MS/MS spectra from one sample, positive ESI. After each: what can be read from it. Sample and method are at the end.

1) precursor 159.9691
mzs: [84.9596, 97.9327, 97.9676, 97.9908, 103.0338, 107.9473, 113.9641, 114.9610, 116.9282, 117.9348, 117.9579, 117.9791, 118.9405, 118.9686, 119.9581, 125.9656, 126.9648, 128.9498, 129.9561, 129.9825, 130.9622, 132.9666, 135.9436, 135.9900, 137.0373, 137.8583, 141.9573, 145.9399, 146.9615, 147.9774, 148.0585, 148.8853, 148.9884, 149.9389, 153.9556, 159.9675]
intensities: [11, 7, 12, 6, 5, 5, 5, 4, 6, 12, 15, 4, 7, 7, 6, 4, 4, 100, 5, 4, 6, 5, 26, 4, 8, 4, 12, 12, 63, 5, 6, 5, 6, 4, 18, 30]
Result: Reads as inorganic or metal-containing ion. (p = 0.65). It comes off at 14.9 min.

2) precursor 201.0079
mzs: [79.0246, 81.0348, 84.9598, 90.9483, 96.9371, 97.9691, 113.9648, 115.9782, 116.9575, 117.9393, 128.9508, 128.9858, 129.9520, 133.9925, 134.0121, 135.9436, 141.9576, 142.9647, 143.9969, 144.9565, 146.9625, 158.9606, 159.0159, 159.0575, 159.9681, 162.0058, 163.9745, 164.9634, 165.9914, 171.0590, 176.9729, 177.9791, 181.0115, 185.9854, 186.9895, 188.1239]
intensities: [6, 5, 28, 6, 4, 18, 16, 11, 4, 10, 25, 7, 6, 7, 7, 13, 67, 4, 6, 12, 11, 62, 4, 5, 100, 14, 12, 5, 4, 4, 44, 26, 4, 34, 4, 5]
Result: Reads as inorganic or metal-containing ion. (p = 0.80). It comes off at 14.9 min.

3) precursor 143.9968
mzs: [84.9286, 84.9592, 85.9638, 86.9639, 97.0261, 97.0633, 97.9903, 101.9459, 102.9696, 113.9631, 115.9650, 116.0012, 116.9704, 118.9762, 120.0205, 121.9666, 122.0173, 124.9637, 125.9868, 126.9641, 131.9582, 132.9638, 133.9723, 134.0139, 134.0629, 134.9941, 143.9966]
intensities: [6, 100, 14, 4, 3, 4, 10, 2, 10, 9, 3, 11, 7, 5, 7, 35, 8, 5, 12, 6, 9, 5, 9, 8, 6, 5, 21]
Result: Reads as inorganic or metal-containing ion. (p = 0.80). It comes off at 14.9 min.

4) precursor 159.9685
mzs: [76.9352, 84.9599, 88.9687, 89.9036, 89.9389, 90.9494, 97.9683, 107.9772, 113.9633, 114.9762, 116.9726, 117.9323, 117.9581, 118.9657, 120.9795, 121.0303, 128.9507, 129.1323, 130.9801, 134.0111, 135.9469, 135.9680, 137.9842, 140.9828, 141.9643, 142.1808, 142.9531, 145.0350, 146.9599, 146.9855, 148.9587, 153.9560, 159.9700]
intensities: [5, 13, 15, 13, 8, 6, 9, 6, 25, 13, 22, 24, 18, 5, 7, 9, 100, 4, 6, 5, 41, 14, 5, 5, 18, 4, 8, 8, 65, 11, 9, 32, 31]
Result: Reads as inorganic or metal-containing ion. (p = 0.65). It comes off at 14.9 min.

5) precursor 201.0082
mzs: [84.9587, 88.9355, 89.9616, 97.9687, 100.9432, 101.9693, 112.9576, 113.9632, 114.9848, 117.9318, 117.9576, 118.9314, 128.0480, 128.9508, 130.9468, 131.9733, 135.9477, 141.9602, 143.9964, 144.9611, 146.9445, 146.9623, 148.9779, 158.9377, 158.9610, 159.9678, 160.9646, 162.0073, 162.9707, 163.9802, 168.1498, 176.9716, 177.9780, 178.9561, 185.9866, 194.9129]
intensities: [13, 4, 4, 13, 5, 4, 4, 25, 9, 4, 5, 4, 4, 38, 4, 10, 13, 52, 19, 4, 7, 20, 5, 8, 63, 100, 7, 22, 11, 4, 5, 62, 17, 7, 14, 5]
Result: Reads as inorganic or metal-containing ion. (p = 0.80). It comes off at 14.9 min.

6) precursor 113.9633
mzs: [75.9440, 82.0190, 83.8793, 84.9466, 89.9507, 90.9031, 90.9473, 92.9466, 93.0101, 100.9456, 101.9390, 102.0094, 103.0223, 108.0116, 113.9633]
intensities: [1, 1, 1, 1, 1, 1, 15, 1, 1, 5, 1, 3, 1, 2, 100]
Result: Likely iron adduct ion: FeC2H4NO+. A better scan would help confirm this. (p = 0.94). It comes off at 14.9 min.

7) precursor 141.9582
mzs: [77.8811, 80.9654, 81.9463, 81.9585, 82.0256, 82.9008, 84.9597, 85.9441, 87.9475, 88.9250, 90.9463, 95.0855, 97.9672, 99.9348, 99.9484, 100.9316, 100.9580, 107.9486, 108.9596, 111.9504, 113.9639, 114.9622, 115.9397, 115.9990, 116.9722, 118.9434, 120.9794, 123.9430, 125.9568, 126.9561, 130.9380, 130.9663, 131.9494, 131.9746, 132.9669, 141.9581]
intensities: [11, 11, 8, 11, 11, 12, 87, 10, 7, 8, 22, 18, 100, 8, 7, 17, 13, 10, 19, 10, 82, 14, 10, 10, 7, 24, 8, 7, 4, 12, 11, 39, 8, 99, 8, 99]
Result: Reads as inorganic or metal-containing ion. (p = 0.65). It comes off at 14.9 min.

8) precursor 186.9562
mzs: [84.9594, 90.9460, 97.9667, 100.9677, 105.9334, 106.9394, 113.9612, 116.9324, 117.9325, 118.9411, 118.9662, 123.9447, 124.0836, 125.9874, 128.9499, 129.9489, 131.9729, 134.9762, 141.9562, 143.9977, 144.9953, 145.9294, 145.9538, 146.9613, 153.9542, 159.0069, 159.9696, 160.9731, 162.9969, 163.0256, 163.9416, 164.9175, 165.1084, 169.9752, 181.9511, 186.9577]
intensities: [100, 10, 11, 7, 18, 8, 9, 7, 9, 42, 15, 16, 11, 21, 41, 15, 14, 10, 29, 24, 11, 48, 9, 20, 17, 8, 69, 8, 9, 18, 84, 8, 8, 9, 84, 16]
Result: Reads as inorganic or metal-containing ion. (p = 0.80). It comes off at 14.9 min.

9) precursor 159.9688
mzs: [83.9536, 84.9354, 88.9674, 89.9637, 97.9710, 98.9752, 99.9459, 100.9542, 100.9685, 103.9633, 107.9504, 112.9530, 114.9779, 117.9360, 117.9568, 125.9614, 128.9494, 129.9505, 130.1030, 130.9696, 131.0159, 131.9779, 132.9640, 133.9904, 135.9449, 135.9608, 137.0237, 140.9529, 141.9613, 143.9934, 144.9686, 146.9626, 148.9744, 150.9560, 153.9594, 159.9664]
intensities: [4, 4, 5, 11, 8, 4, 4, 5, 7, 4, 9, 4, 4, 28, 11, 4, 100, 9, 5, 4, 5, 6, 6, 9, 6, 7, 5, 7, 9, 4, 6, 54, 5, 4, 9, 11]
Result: Reads as inorganic or metal-containing ion. (p = 0.65). It comes off at 14.9 min.

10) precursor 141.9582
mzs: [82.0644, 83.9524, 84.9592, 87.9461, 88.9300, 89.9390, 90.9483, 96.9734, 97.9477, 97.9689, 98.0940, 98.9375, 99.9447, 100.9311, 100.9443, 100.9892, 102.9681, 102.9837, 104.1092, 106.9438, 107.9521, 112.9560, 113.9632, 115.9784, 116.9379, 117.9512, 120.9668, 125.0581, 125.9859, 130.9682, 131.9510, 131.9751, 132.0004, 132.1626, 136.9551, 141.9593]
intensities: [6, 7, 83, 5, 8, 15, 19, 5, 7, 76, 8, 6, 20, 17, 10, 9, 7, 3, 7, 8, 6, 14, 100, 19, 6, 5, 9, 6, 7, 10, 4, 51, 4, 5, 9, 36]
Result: Reads as inorganic or metal-containing ion. (p = 0.80). It comes off at 14.9 min.

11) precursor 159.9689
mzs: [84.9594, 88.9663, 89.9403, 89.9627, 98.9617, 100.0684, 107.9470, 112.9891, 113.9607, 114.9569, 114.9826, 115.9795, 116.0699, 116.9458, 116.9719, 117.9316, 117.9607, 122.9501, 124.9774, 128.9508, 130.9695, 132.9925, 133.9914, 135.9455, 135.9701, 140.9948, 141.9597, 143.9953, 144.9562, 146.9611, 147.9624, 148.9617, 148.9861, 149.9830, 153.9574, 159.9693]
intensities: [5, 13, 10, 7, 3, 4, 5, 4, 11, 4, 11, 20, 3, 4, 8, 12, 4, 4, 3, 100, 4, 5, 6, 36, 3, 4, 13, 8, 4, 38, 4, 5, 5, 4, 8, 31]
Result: Reads as inorganic or metal-containing ion. (p = 0.80). It comes off at 14.9 min.

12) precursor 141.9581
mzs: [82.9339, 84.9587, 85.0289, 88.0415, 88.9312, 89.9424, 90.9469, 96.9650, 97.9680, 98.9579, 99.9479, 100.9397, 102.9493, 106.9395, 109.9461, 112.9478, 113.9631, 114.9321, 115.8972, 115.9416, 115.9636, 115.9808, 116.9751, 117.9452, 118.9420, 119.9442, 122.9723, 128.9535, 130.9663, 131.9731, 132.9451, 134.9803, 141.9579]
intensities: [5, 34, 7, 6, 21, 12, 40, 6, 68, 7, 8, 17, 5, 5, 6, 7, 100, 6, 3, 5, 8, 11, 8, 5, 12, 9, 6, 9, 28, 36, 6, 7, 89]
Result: Reads as inorganic or metal-containing ion. (p = 0.80). It comes off at 14.9 min.

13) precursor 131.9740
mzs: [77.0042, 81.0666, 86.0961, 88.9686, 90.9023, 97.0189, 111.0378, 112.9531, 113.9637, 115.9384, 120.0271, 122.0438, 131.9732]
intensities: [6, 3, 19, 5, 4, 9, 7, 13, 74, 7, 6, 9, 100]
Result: Likely iron adduct ion: FeC2H6NO2+. A better scan would help confirm this. (p = 0.94). It comes off at 14.9 min.

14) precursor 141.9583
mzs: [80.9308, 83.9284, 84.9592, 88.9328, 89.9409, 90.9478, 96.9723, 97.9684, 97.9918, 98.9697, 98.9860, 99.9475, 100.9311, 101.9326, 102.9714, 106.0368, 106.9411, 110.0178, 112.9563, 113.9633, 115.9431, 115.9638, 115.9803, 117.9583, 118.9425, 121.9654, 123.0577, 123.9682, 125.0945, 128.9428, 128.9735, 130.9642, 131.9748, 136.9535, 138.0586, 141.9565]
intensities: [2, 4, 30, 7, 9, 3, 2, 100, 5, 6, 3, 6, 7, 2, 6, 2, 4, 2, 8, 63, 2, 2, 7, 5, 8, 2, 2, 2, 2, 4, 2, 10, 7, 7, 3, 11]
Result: Reads as inorganic or metal-containing ion. A better scan would help confirm this. (p = 0.78). It comes off at 14.9 min.

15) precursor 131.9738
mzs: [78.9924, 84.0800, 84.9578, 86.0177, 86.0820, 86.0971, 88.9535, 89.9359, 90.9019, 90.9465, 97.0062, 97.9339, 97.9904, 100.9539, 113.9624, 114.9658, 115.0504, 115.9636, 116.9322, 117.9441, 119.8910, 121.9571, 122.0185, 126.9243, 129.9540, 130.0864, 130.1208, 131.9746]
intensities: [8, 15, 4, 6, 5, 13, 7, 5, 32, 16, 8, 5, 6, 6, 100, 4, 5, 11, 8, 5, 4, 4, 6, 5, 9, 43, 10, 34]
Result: Reads as inorganic or metal-containing ion. (p = 0.80). It comes off at 14.9 min.

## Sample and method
Species: Homo sapiens
Acquired on: maXis 4G
Preparation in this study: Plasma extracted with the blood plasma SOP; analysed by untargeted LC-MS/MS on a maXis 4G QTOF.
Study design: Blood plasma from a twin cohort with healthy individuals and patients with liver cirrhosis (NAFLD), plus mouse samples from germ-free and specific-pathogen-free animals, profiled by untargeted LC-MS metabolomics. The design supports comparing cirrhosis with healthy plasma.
Material: blood plasma
Clinical group: liver cirrhosis
Data set: Nobel twin study blood plasma
Tags: blood, serum, twins, NAFLD, Cirrhosis
